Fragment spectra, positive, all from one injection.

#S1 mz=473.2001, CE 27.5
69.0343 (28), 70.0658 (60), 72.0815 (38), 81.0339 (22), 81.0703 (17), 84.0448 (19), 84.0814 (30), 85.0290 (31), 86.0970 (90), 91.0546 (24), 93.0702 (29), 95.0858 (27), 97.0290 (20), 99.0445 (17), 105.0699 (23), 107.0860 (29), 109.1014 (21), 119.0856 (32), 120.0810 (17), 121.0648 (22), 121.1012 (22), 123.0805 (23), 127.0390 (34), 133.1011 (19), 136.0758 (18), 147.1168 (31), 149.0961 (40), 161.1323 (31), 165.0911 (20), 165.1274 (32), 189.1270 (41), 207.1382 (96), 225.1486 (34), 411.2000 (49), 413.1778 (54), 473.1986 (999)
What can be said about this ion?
Precursor loses C12H20O10 to 149.0961. Fragments with one fitting formula: 165.1274 C11H17O+, 161.1323 C12H17+, 149.0961 C10H13O+, 147.1168 C11H15+, 136.0758 C8H10NO+, 133.1011 C10H13+, 127.0390 C6H7O3+, 123.0805 C8H11O+, 121.1012 C9H13+, 121.0648 C8H9O+, 120.0810 C8H10N+, 119.0856 C9H11+, 109.1014 C8H13+, 107.0860 C8H11+, 105.0699 C8H9+, 99.0445 C5H7O2+, 95.0858 C7H11+, 93.0702 C7H9+, 91.0546 C7H7+, 86.0970 C5H12N+, 85.0290 C4H5O2+, 84.0448 C4H6NO+, 81.0703 C6H9+, 81.0339 C5H5O+. Possible markers: 136.0758 (tyrosine immonium), 120.0810 (phenylalanine immonium), 91.0546 (benzyl or tropylium).

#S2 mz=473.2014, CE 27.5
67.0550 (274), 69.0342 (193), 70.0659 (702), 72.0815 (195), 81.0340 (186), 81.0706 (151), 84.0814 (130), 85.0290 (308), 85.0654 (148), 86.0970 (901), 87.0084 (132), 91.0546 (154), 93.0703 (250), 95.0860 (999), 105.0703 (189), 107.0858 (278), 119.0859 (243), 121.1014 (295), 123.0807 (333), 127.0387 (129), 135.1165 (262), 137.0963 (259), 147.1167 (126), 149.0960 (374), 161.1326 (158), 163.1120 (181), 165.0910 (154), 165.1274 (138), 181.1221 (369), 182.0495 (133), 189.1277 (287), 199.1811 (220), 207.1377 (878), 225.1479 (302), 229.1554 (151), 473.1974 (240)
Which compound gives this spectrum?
Precursor loses C12H20O10 to 149.0960. Fragments with one fitting formula: 165.1274 C11H17O+, 163.1120 C11H15O+, 161.1326 C12H17+, 149.0960 C10H13O+, 147.1167 C11H15+, 137.0963 C9H13O+, 135.1165 C10H15+, 127.0387 C6H7O3+, 123.0807 C8H11O+, 121.1014 C9H13+, 119.0859 C9H11+, 107.0858 C8H11+, 105.0703 C8H9+, 95.0860 C7H11+, 93.0703 C7H9+, 91.0546 C7H7+, 86.0970 C5H12N+, 85.0654 C5H9O+, 85.0290 C4H5O2+, 81.0340 C5H5O+. Possible markers: 91.0546 (benzyl or tropylium), 86.0970 (leucine or isoleucine immonium).

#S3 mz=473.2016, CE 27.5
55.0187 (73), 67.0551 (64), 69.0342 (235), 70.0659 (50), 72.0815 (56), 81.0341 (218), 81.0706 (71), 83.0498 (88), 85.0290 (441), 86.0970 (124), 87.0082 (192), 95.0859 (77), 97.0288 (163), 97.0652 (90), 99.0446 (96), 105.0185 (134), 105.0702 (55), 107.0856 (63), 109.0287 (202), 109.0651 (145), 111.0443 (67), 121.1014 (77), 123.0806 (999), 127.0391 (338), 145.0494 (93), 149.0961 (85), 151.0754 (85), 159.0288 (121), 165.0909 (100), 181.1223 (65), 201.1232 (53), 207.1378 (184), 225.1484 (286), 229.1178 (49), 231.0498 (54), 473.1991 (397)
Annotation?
Fragments with one fitting formula: 159.0288 C6H7O5+, 151.0754 C9H11O2+, 149.0961 C10H13O+, 127.0391 C6H7O3+, 123.0806 C8H11O+, 121.1014 C9H13+, 111.0443 C6H7O2+, 109.0651 C7H9O+, 109.0287 C6H5O2+, 107.0856 C8H11+, 105.0702 C8H9+, 105.0185 C3H5O4+, 99.0446 C5H7O2+, 97.0652 C6H9O+, 97.0288 C5H5O2+, 95.0859 C7H11+, 87.0082 C3H3O3+, 86.0970 C5H12N+, 85.0290 C4H5O2+.

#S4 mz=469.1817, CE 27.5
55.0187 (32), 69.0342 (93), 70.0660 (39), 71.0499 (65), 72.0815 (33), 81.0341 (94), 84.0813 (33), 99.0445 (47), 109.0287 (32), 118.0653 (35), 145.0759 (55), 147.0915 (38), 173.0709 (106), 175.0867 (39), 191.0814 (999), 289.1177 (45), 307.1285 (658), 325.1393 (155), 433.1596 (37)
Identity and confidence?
Tentative formulas, best first: C21H29N2O10+ (score 0.56, explains 73%). Assuming C21H29N2O10+: peaks explained: 325.1393 C15H21N2O6+, 307.1285 C15H19N2O5+, 289.1177 C15H17N2O4+, 191.0814 C10H11N2O2+, 173.0709 C10H9N2O+, 145.0759 C9H9N2+, 99.0445 C5H7O2+, 81.0341 C5H5O+, 71.0499 C4H7O+, 69.0342 C4H5O+. Precursor loses C6H10O5 to 307.1285.

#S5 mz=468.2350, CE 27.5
60.0816 (69, C3H10N+), 71.0736 (31), 86.0970 (321, C5H12N+), 104.1074 (38), 124.9999 (209, C2H6O4P+), 184.0732 (999, C5H15NO4P+), 468.2372 (37, C20H39NO9P+ precursor)
Best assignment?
Tentatively the lipid LPC 12:2;O2 (C20H38NO9P, [M+H]+). Estimated probability 0.77.

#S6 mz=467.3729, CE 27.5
55.0551 (140, C4H7+), 57.0707 (376, C4H9+), 59.0500 (48, C3H7O+), 65.0395 (37), 67.0550 (999, C5H7+), 69.0707 (86, C5H9+), 71.0863 (287, C5H11+), 81.0705 (289, C6H9+), 83.0861 (168, C6H11+), 85.1018 (145, C6H13+), 91.0546 (71, C7H7+), 93.0704 (40, C7H9+), 95.0860 (281, C7H11+), 97.1017 (43, C7H13+), 109.1015 (811, C8H13+), 119.0857 (45, C9H11+), 123.1170 (58, C9H15+), 137.0961 (37), 155.1069 (38), 173.1173 (272, C9H17O3+), 239.2366 (85, C16H31O+), 467.3730 (858, C28H51O5+ precursor)
Best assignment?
Best ion formula, uncertain: C28H51O5+. Estimated probability 0.81.

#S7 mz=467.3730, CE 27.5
55.0551 (115, C4H7+), 57.0707 (370, C4H9+), 59.0500 (34), 67.0550 (999, C5H7+), 69.0707 (96, C5H9+), 71.0863 (274, C5H11+), 81.0705 (265, C6H9+), 83.0862 (133, C6H11+), 85.1018 (143, C6H13+), 91.0547 (59, C7H7+), 93.0704 (36), 95.0860 (246, C7H11+), 97.1016 (47, C7H13+), 109.1015 (828, C8H13+), 119.0857 (48, C9H11+), 123.1171 (43, C9H15+), 155.1066 (35), 173.1172 (283, C9H17O3+), 239.2365 (82, C16H31O+), 467.3733 (913, C28H51O5+ precursor)
Identity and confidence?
Best ion formula, uncertain: C28H51O5+. Estimated probability 0.81.

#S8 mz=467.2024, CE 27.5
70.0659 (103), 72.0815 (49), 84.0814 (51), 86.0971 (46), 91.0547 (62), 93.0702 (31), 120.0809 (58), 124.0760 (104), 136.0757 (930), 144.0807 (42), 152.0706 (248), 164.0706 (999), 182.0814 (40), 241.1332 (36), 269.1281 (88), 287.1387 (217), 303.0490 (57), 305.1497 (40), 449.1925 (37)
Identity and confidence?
Tentative formulas, best first: C22H31N2O9+ (score 0.80, explains 81%). Top candidate: [M+H]+ of C22H30N2O9. Assuming C22H31N2O9+: peaks explained: 305.1497 C16H21N2O4+, 287.1387 C16H19N2O3+, 269.1281 C16H17N2O2+, 182.0814 C9H12NO3+, 164.0706 C9H10NO2+, 152.0706 C8H10NO2+, 144.0807 C10H10N+, 136.0757 C8H10NO+, 124.0760 C7H10NO+, 120.0809 C8H10N+, 91.0547 C7H7+, 86.0971 C5H12N+, 84.0814 C5H10N+, 72.0815 C4H10N+, 70.0659 C4H8N+. Precursor loses C6H12O6 to 287.1387.

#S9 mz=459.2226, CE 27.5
55.0551 (87, C4H7+), 67.0550 (148, C5H7+), 69.0343 (74, C4H5O+), 69.0707 (77, C5H9+), 79.0550 (106, C6H7+), 81.0341 (107, C5H5O+), 81.0705 (156, C6H9+), 83.0497 (48, C5H7O+), 83.0862 (67, C6H11+), 85.0291 (115, C4H5O2+), 91.0548 (76, C7H7+), 93.0704 (119, C7H9+), 95.0496 (54, C6H7O+), 95.0861 (197, C7H11+), 97.0287 (46, C5H5O2+), 105.0704 (95, C8H9+), 107.0859 (137, C8H11+), 109.0648 (56, C7H9O+), 109.1015 (311, C8H13+), 111.0809 (163, C7H11O+), 119.0859 (205, C9H11+), 121.1014 (106, C9H13+), 123.0806 (139, C8H11O+), 123.1171 (57, C9H15+), 127.0394 (71, C6H7O3+), 133.1012 (164, C10H13+), 135.1169 (159, C10H15+), 137.0961 (304, C9H13O+), 147.1165 (52, C11H15+), 149.1327 (52, C11H17+), 165.0911 (245, C10H13O2+), 175.1481 (256, C13H19+), 193.1586 (198, C13H21O+), 211.1692 (999, C13H23O2+), 367.2264 (53), 385.2367 (57)
Annotation?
Tentatively CC1=CC(=O)CC(C)(C)C1CCC(C)OC1OC(COC(=O)CC(=O)O)C(O)C(O)C1O or a related isomer (C22H34O10, [M+H]+). Class: Fatty Acyls. Estimated probability 0.64.
Possible structures for C22H34O10 [M+H]+ (probability): CC1=CC(=O)CC(C)(C)C1CCC(C)OC1OC(COC(=O)CC(=O)O)C(O)C(O)C1O 0.64 | not listed 0.36

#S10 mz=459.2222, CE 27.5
55.0550 (106, C4H7+), 67.0550 (200, C5H7+), 69.0342 (102, C4H5O+), 69.0707 (130, C5H9+), 71.0498 (42, C4H7O+), 79.0548 (57, C6H7+), 81.0341 (48, C5H5O+), 81.0704 (213, C6H9+), 83.0497 (109, C5H7O+), 83.0861 (77, C6H11+), 85.0290 (97, C4H5O2+), 91.0546 (61, C7H7+), 93.0702 (117, C7H9+), 95.0860 (326, C7H11+), 97.0288 (40, C5H5O2+), 99.0808 (55, C6H11O+), 105.0704 (86, C8H9+), 107.0857 (231, C8H11+), 109.0288 (39), 109.0652 (118, C7H9O+), 109.1015 (999, C8H13+), 119.0857 (315, C9H11+), 121.1014 (133, C9H13+), 123.0806 (127, C8H11O+), 123.1168 (85, C9H15+), 127.0390 (57, C6H7O3+), 133.1011 (202, C10H13+), 135.1168 (789, C10H15+), 137.0961 (186, C9H13O+), 149.1325 (62, C11H17+), 151.1118 (94, C10H15O+), 151.1480 (107, C11H19+), 165.0910 (41, C10H13O2+), 175.1481 (390, C13H19+), 193.1586 (506, C13H21O+), 211.1691 (959, C13H23O2+)
Best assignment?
Tentatively CC1=CC(=O)CC(C)(C)C1CCC(C)OC1OC(COC(=O)CC(=O)O)C(O)C(O)C1O or a related isomer (C22H34O10, [M+H]+). Class: Fatty Acyls. Estimated probability 0.68.
Possible structures for C22H34O10 [M+H]+ (probability): CC1=CC(=O)CC(C)(C)C1CCC(C)OC1OC(COC(=O)CC(=O)O)C(O)C(O)C1O 0.68 | not listed 0.32

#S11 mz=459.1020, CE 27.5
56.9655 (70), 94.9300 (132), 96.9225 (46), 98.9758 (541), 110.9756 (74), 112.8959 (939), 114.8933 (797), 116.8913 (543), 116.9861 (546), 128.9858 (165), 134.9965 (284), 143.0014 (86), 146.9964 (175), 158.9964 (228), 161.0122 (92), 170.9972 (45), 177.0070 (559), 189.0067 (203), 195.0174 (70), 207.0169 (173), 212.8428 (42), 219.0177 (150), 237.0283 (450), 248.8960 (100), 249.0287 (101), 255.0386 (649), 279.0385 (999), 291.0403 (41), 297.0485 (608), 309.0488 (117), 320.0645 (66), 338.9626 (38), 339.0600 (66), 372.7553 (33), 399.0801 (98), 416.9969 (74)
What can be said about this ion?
Precursor loses C6H12O6 to 279.0385, C12H20O10 to 134.9965.

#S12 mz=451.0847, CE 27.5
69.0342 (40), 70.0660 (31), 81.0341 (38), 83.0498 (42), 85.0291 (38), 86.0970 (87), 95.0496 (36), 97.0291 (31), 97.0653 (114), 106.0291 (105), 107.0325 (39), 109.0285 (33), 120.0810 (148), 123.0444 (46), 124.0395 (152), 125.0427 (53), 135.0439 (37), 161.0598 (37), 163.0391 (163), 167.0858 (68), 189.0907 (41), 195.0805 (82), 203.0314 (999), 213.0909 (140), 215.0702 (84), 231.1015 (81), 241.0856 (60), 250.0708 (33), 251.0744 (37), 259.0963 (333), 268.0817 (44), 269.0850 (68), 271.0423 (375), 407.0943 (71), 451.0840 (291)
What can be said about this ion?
Fragments with one fitting formula: 167.0858 C13H11+, 124.0395 C6H6NO2+, 120.0810 C8H10N+, 97.0653 C6H9O+.

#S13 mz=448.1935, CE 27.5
105.0339 (25), 111.0555 (61, C5H7N2O+), 120.0445 (159, C7H6NO+), 126.0662 (117, C5H8N3O+), 132.0443 (227, C8H6NO+), 134.0599 (91, C8H8NO+), 151.0613 (100, C6H7N4O+), 168.0877 (33), 202.0974 (150, C11H12N3O+), 216.1131 (39, C12H14N3O+), 230.0923 (97, C12H12N3O2+), 232.1072 (50), 242.0913 (40), 257.1028 (53), 259.1187 (793), 284.1138 (46), 301.1404 (92), 302.1243 (330, C14H16N5O3+ (loss of C5H10N2O3)), 406.1718 (143, C18H24N5O6+ (loss of CH2N2)), 448.1935 (999, C19H26N7O6+ precursor)
Best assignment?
[M+H]+ of C19H25N7O6; best candidate, uncertain: NC1=NC2NCC(CNc3ccc(C(=O)NC(CCC(=O)O)C(=O)O)cc3)NC2C(=O)N1. Class: Carboxylic acids and derivatives. Estimated probability 0.57.
Possible structures for C19H25N7O6 [M+H]+ (probability): NC1=NC2NCC(CNc3ccc(C(=O)NC(CCC(=O)O)C(=O)O)cc3)NC2C(=O)N1 0.57 | not listed 0.43

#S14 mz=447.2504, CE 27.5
55.0551 (520, C4H7+), 57.0344 (221, C3H5O+), 67.0550 (999, C5H7+), 69.0706 (313, C5H9+), 79.0549 (996, C6H7+), 81.0341 (798, C5H5O+), 81.0705 (863, C6H9+), 83.0861 (313, C6H11+), 91.0547 (743, C7H7+), 93.0704 (733, C7H9+), 95.0496 (527, C6H7O+), 95.0860 (676, C7H11+), 97.1016 (216, C7H13+), 105.0702 (534, C8H9+), 107.0497 (184, C7H7O+), 107.0860 (617, C8H11+), 109.1016 (191, C8H13+), 112.9999 (455, CH6O4P+), 117.0698 (259, C9H9+), 119.0858 (368, C9H11+), 121.0650 (194, C8H9O+), 121.1011 (225, C9H13+), 129.0698 (242, C10H9+), 131.0854 (242, C10H11+), 133.1014 (281, C10H13+), 135.1165 (376, C10H15+), 136.0621 (208), 143.0854 (202, C11H11+), 145.0648 (198, C10H9O+), 145.1014 (231, C11H13+), 163.1119 (187, C11H15O+), 169.0264 (194, C4H10O5P+), 193.1224 (325, C12H17O2+), 335.2579 (574, C21H35O3+ (loss of CH5O4P)), 355.2264 (387), 429.2655 (307)
Annotation?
Best ion formula, uncertain: C22H40O7P+. Estimated probability 0.54.
Possible structures for C22H39O7P [M+H]+ (probability): CCC=CCC=CCC=CCCCCCCCC(=O)OCC(O)COP(=O)(O)OC (in silico) 0.17 | not listed 0.83

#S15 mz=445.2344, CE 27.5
55.0550 (147, C4H7+), 57.0343 (219, C3H5O+), 61.0291 (98, C2H5O2+), 67.0549 (379, C5H7+), 69.0341 (167, C4H5O+), 69.0705 (130, C5H9+), 79.0549 (340, C6H7+), 81.0342 (221, C5H5O+), 81.0705 (427, C6H9+), 83.0860 (129, C6H11+), 85.0290 (116, C4H5O2+), 91.0545 (396, C7H7+), 93.0703 (399, C7H9+), 95.0861 (230, C7H11+), 97.0290 (176, C5H5O2+), 105.0702 (366, C8H9+), 107.0858 (294, C8H11+), 109.1012 (159, C8H13+), 113.0001 (700, CH6O4P+), 117.0701 (117, C9H9+), 119.0856 (341, C9H11+), 121.1013 (203, C9H13+), 131.0853 (213, C10H11+), 133.1013 (323, C10H13+), 135.1167 (187, C10H15+), 145.1011 (167, C11H13+), 147.1167 (227, C11H15+), 159.1164 (130, C12H15+), 161.1321 (228, C12H17+), 171.1167 (154, C13H15+), 173.1326 (103, C13H17+), 175.1477 (166, C13H19+), 187.0368 (110, C4H12O6P+), 241.1949 (433, C18H25+), 259.2055 (335, C18H27O+ (loss of C4H11O6P)), 333.2420 (999, C21H33O3+ (loss of CH5O4P))
Best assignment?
C22H38O7P+; most likely C22H37O7P as [M+H]+. No structure assigned. Estimated probability 0.81.
Possible structures for C22H37O7P [M+H]+ (probability): CCC=CCC=CCC=CCC=CCCCCC(=O)OCC(O)COP(=O)(O)OC (in silico) 0.08 | CCC=CCC=CCC=CCC=CCCCCC(=O)OC(CO)COP(=O)(O)OC (in silico) 0.03 | not listed 0.89

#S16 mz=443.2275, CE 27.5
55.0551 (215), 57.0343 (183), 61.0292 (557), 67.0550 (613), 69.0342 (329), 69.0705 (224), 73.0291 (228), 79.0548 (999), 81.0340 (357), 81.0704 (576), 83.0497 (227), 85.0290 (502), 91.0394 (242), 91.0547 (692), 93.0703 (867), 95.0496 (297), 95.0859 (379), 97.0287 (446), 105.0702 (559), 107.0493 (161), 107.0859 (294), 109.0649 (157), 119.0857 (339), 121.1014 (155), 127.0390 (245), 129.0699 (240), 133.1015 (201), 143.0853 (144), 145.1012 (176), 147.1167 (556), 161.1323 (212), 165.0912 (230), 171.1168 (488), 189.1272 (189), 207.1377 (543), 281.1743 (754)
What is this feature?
Precursor loses C6H10O5 to 281.1743. Fragments with one fitting formula: 171.1168 C13H15+, 165.0912 C10H13O2+, 161.1323 C12H17+, 147.1167 C11H15+, 145.1012 C11H13+, 143.0853 C11H11+, 133.1015 C10H13+, 129.0699 C10H9+, 127.0390 C6H7O3+, 121.1014 C9H13+, 119.0857 C9H11+, 109.0649 C7H9O+, 107.0859 C8H11+, 107.0493 C7H7O+, 105.0702 C8H9+, 97.0287 C5H5O2+, 95.0859 C7H11+, 95.0496 C6H7O+, 93.0703 C7H9+, 91.0547 C7H7+, 91.0394 C3H7O3+, 85.0290 C4H5O2+, 81.0704 C6H9+, 81.0340 C5H5O+. Possible markers: 91.0547 (benzyl or tropylium).

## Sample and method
Study organism: Vachellia farnesiana
Instrument: Q Exactive
Data set: Reference metabolome of Vachellia farnesiana, several tissues, redundant spectra removed
